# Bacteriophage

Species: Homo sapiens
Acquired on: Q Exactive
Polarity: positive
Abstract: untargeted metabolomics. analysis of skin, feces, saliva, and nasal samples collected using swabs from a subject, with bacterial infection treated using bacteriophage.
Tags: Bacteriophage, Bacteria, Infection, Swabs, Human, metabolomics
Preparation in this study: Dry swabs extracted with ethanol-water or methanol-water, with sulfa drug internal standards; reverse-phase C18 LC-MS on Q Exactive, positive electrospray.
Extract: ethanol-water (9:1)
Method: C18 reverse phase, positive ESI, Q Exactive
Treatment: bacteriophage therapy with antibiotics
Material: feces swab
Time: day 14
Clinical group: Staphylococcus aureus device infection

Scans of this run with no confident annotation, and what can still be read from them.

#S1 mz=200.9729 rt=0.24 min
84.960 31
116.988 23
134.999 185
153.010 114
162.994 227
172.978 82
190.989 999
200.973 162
Likely calcium adduct ion: CaC8H3NO3+.

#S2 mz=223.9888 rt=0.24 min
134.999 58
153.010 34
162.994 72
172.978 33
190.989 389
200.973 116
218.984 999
Reads as metal adduct ion.

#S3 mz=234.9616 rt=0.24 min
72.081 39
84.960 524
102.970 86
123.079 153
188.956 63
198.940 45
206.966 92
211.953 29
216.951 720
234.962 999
Reads as inorganic or metal-containing ion.

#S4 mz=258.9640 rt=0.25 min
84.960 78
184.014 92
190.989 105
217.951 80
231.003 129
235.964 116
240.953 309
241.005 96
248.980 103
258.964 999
Reads as inorganic or metal-containing ion. A better scan would help confirm this.

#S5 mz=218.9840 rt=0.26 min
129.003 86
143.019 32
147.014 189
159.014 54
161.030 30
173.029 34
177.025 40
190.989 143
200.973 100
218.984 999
Reads as inorganic or metal-containing ion. A better scan would help confirm this.

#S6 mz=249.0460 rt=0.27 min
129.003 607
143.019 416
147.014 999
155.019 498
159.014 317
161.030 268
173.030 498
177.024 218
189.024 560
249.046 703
Losses from the precursor: C2H4O2 to 189.024.

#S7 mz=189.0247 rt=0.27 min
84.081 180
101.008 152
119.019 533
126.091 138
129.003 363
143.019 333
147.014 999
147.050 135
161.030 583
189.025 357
Losses from the precursor: CO to 161.030, C2H2O to 147.014, CH2O2 to 143.019, C2H4O2 to 129.003.

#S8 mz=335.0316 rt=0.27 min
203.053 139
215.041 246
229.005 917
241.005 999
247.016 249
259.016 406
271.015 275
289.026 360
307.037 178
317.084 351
Losses from the precursor: CO to 307.037, CH2O2 to 289.026, CH2O2 + H2O to 271.015. Formula candidates: C15H12O7P+, score 0.85. Under C15H12O7P+: peaks explained: 307.037 C14H12O6P+, 289.026 C14H10O5P+, 271.015 C14H8O4P+, 259.016 C13H8O4P+, 247.016 C12H8O4P+.

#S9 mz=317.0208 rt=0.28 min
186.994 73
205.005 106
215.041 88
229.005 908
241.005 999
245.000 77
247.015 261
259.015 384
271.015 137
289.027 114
Reads as metal adduct ion.

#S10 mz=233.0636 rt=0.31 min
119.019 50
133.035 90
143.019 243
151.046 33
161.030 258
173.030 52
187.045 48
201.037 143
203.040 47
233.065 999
Ion C7H14NaO7+, likely [M+Na]+ of C7H14O7; structure open.

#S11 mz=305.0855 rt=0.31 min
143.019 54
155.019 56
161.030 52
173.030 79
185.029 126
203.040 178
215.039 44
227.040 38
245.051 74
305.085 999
Unknown.

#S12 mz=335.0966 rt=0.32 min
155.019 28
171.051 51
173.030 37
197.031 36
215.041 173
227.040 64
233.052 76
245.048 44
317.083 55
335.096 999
Formula candidates: C12H16N4NaO6+, score 0.18.

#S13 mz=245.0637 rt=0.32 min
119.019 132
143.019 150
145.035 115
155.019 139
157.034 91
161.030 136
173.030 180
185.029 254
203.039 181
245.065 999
Unassigned.

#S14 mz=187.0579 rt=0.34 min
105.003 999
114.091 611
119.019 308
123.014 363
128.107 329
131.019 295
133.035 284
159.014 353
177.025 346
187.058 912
Unassigned.

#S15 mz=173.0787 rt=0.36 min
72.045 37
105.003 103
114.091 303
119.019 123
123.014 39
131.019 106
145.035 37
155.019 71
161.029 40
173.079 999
Ion formula probably C6H14NaO4+. A better scan would help confirm this.

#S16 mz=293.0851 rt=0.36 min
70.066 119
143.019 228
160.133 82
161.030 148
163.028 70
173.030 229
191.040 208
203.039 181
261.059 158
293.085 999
Losses from the precursor: CH4O to 261.059. Low-mass fragments fit 70.066 C4H8N+. Possible markers: 70.066 (proline immonium).

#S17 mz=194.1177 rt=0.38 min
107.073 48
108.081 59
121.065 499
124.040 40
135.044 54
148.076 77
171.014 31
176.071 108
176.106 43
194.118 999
Ion C11H16NO2+, likely [M+H]+ of C11H15NO2; structure open.
Chance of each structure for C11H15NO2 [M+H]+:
- 1-[2-(4-hydroxyphenyl)ethylamino]propan-2-one, CC(=O)CNCCc1ccc(O)cc1, p=6%
- N-[2-(4-hydroxyphenyl)ethyl]-N-methylacetamide, CC(=O)N(C)CCc1ccc(O)cc1, p=5%
- other, p=89%
Fragment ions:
- 108.081 C7H10N+ loss of C4H6O2
- 121.065 C8H9O+ loss of C3H7NO
- 124.040 C6H6NO2+ loss of C5H10
- 135.044 C8H7O2+ loss of C3H9N
- 148.076 C9H10NO+ loss of C2H6O
- 176.106 C11H14NO+ loss of H2O
- 194.118 C11H16NO2+ precursor

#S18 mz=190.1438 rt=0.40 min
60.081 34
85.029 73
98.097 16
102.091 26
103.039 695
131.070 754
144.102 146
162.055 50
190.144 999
Likely [(2R)-4-ethoxy-2-hydroxy-4-oxobutyl]-trimethylazanium, CCOC(=O)CC(O)C[N+](C)(C)C (C9H20NO3, [M]+).
Chance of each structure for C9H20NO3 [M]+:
- [(2R)-4-ethoxy-2-hydroxy-4-oxobutyl]-trimethylazanium, CCOC(=O)CC(O)C[N+](C)(C)C, p=71%
- other, p=29%
Fragment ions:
- 60.081 C3H10N+ protonated trimethylamine
- 85.029 C4H5O2+ acylcarnitine marker
- 103.039 C4H7O3+ loss of C5H13N
- 131.070 C6H11O3+ loss of C3H9N
- 144.102 C7H14NO2+ loss of C2H6O
- 190.144 C9H20NO3+ precursor

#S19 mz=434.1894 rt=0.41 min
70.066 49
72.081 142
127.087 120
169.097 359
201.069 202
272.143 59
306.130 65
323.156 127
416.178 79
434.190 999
Ion C17H32N5O4S2+, likely [M+H]+ of C17H31N5O4S2; structure open. Likely class: Carboxylic acids and derivatives.
Fragment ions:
- 70.066 C4H8N+
- 72.081 C4H10N+
- 127.087 C6H11N2O+
- 169.097 C8H13N2O2+
- 272.143 C12H22N3O2S+
- 306.130 C12H24N3O2S2+
- 323.156 C12H27N4O2S2+
- 416.178 C17H30N5O3S2+ loss of H2O
- 434.190 C17H32N5O4S2+ precursor

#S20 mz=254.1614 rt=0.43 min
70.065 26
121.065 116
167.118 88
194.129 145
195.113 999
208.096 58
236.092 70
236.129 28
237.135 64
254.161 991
[M+H]+ of C11H19N5O2; a weak lead is Verpacamide A, NC(N)=NCCCC1NC(=O)C2CCCN2C1=O or something close to it. Likely class: Carboxylic acids and derivatives.
Chance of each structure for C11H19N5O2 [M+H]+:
- Verpacamide A, NC(N)=NCCCC1NC(=O)C2CCCN2C1=O, p=58%
- other, p=42%
Fragment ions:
- 121.065 C8H9O+
- 167.118 C9H15N2O+ loss of C2H5N3O
- 194.129 C10H16N3O+ loss of CH4N2O
- 195.113 C10H15N2O2+ loss of CH5N3
- 237.135 C11H17N4O2+ loss of NH3
- 254.161 C11H20N5O2+ precursor

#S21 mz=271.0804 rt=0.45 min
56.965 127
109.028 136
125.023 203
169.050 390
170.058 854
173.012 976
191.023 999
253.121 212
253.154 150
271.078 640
Losses from the precursor: C6H10O4 to 125.023, C6H10O5 to 109.028. Low-mass fragments fit 169.050 C8H9O4+, 125.023 C6H5O3+, 109.028 C6H5O2+.

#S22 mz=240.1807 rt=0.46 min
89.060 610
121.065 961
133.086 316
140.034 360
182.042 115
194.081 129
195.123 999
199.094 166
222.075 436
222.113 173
Ion formula probably C10H26NO5+.
Fragment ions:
- 89.060 C4H9O2+
- 121.065 C8H9O+
- 195.123 C8H19O5+ loss of C2H7N

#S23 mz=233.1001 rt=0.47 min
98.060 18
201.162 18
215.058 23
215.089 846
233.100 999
Losses from the precursor: H2O to 215.089. Formula candidates: C14H17OS+, score 0.32.

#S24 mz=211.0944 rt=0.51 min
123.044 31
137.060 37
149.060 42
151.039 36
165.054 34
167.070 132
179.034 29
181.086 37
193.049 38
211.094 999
Ion formula probably C9H16NaO4+. A better scan would help confirm this.

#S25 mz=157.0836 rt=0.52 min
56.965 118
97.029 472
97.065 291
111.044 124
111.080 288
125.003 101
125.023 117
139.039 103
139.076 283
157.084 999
Low-mass fragments fit 111.044 C6H7O2+, 97.029 C5H5O2+.

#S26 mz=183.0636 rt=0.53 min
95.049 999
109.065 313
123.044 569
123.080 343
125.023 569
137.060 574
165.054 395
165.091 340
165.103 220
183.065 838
Ion C9H11O4+, likely [M+H]+ of C9H10O4; structure open.
Fragment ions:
- 95.049 C6H7O+ loss of C3H4O3
- 109.065 C7H9O+ loss of C2H2O3
- 123.044 C7H7O2+ loss of C2H4O2
- 125.023 C6H5O3+ loss of C3H6O
- 137.060 C8H9O2+ loss of CH2O2
- 165.054 C9H9O3+ loss of H2O
- 183.065 C9H11O4+ precursor

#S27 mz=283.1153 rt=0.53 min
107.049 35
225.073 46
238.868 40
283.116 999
Ion formula probably C12H20NaO6+.
Chance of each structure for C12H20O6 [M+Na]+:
- diethyl 2,2-dimethyl-1,3-dioxane-5,5-dicarboxylate, CCOC(=O)C1(C(=O)OCC)COC(C)(C)OC1, p=11%
- other, p=89%
Fragment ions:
- 107.049 C7H7O+
- 225.073 C9H14NaO5+ loss of C3H6O
- 283.116 C12H20NaO6+ precursor

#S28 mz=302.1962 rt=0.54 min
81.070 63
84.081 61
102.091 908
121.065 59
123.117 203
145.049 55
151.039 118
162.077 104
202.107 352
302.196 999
[M+H]+ of C15H27NO5; a weak lead is CC1(C)CC(OC(=O)CCC(=O)O)CC(C)(C)N1CCO or something close to it.
Chance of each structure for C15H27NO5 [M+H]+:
- CC1(C)CC(O)CC(C)(C)N1CCOC(=O)CCC(=O)O, p=30%
- CC1(C)CC(OC(=O)CCC(=O)O)CC(C)(C)N1CCO, p=30%
- other, p=40%
Fragment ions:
- 81.070 C6H9+
- 84.081 C5H10N+
- 102.091 C5H12NO+
- 121.065 C8H9O+
- 123.117 C9H15+
- 145.049 C6H9O4+
- 151.039 C8H7O3+
- 162.077 C6H12NO4+
- 202.107 C9H16NO4+
- 302.196 C15H28NO5+ precursor

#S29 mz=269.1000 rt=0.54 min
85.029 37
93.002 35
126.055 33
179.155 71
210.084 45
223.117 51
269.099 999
Ion formula probably C11H18NaO6+. This ion alone may not settle the call.

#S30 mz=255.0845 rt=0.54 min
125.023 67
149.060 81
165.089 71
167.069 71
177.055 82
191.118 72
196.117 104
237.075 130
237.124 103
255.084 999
Ion formula probably C10H16NaO6+. This ion alone may not settle the call.

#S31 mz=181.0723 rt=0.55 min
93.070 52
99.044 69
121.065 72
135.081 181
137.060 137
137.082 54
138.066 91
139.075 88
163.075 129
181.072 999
Ion C7H9N4O2+, likely [M+H]+ of C7H8N4O2; structure open.

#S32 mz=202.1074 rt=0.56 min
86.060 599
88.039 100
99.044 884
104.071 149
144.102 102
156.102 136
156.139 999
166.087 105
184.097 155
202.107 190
The ion is C9H16NO4+.
Fragment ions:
- 86.060 C4H8NO+
- 88.039 C3H6NO2+
- 99.044 C5H7O2+
- 104.071 C4H10NO2+ loss of C5H6O2
- 144.102 C7H14NO2+ loss of C2H2O2
- 156.102 C8H14NO2+ loss of CH2O2
- 166.087 C9H12NO2+ loss of 2 H2O
- 184.097 C9H14NO3+ loss of H2O
- 202.107 C9H16NO4+ precursor

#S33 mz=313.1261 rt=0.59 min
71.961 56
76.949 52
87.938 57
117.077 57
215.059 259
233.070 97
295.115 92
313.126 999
Ion formula probably C13H22NaO7+. This ion alone may not settle the call.

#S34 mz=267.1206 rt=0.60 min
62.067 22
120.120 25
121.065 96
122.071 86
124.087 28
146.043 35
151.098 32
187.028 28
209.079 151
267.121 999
Ion formula probably C12H20NaO5+. A better scan would help confirm this.
Fragment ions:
- 121.065 C8H9O+
- 209.079 C9H14NaO4+ loss of C3H6O
- 267.121 C12H20NaO5+ precursor
